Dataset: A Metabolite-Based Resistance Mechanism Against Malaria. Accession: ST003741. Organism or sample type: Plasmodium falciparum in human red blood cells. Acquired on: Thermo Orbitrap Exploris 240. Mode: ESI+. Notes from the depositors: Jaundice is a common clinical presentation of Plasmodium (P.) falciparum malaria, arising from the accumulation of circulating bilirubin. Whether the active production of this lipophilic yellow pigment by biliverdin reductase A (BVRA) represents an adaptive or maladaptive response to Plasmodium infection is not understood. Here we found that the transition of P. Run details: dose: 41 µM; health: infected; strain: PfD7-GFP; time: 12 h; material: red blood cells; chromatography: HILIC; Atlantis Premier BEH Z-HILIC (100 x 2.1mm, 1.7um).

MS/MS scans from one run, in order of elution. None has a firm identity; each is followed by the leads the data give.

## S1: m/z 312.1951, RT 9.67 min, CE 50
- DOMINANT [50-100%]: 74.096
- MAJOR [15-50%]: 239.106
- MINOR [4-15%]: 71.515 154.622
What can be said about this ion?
Tentative composition C20H26NO2+. This scan alone may not settle the call. (p = 0.88).
Peak assignments: 74.096 C4H12N+ | 239.106 C16H15O2+ (loss of C4H11N)
Structure candidates for C20H25NO2 [M+H]+, most likely first: 4-(diethylamino)-2,2-diphenylbutanoic acid, CCN(CC)CCC(C(=O)O)(c1ccccc1)c1ccccc1 (0.12) | something else (0.88)

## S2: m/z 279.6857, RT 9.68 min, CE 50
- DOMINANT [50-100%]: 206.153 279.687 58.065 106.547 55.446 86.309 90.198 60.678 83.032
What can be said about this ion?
Likely multiply charged ion. Another ion of the same compound would help confirm this. (p = 0.90)

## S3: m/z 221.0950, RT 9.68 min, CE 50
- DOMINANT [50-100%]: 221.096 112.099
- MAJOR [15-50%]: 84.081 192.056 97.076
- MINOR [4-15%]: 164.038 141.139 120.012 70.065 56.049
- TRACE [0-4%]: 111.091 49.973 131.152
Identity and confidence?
Tentatively 4-(2-Hydroxyethyl)-1-piperazineethanesulfonic acid, O=S(=O)(O)CCN1CCN(CCO)CC1 (C8H18N2O4S, [M+H-H2O]+). Likely class: Diazinanes. (p = 0.66).
Peak assignments: 56.049 C3H6N+ | 70.065 C4H8N+ | 84.081 C5H10N+ | 97.076 C5H9N2+ | 111.091 C6H11N2+ | 120.012 C3H6NO2S+ | 141.139 C8H17N2+ (loss of SO3) | 164.038 C5H10NO3S+ (loss of C3H7N) | 221.096 C8H17N2O3S+ precursor
Structure candidates, most likely first: 4-(2-Hydroxyethyl)-1-piperazineethanesulfonic acid, O=S(=O)(O)CCN1CCN(CCO)CC1 as [M+H-H2O]+ (0.66) | C=CN1CCN(CCS(=O)(=O)O)CC1 as [M+H]+ (in silico) (0.03) | something else (0.31)

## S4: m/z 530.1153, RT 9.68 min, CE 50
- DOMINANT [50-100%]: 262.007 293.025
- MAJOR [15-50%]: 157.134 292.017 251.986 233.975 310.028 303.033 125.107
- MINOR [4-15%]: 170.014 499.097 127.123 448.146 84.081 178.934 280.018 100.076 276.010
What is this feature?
Small ions: 157.134 C8H17N2O+, 127.123 C7H15N2+, 125.107 C7H13N2+, 100.076 C5H10NO+, 84.081 C5H10N+.

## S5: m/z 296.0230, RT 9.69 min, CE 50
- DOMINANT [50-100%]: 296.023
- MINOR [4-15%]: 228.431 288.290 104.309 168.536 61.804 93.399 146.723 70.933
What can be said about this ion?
Tentative composition C18H8ClNNa+. This scan alone may not settle the call.

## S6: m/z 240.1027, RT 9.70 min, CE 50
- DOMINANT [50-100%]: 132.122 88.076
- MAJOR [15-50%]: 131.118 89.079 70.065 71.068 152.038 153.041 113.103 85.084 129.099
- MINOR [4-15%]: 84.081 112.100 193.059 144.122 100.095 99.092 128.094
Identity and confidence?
Small ions: 131.118 C6H15N2O+, 99.092 C5H11N2+, 88.076 C4H10NO+, 84.081 C5H10N+, 70.065 C4H8N+. Commonly read as 70.065 (proline immonium), though other structures fit. The spectrum may be mixed.

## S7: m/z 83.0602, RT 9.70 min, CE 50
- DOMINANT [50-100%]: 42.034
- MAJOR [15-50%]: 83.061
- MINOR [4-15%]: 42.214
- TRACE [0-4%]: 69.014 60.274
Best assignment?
Composition C4H7N2+; not identified further. This scan alone may not settle the call. (p = 0.98).
Peak assignments: 42.034 C2H4N+ (loss of C2H3N) | 83.061 C4H7N2+ precursor

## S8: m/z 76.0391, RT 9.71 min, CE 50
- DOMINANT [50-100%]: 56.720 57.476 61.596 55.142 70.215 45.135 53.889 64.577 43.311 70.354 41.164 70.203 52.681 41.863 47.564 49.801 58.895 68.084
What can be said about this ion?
Tentative composition C2H6NO2+. Some main peaks are unassigned, so the spectrum may be mixed.
